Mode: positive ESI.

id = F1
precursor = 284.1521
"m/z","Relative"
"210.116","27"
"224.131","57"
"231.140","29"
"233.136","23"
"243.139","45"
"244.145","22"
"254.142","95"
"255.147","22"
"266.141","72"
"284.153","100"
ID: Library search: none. Formula: undetermined. Neutral losses: H2O to 266.141, CH2O to 254.142, C2H4O2 to 224.131. Retention time: 8.3 min.

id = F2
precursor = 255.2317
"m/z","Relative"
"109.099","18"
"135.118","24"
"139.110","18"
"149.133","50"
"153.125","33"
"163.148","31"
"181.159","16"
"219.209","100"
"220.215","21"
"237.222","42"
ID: The ion is C16H31O2+. Retention time: 9.2 min.

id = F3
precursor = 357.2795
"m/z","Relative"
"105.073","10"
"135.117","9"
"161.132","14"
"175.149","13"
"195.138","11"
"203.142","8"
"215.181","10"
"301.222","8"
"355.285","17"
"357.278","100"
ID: Best ion formula, uncertain: C24H37O2+. Possibly formed in the source. Retention time: 8.5 min.

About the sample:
Species: Homo sapiens
Mass spectrometer: maXis
Study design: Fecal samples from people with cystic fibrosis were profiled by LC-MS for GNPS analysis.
Clinical group: cystic fibrosis
Material: feces
Title: CF Fecal study
Repository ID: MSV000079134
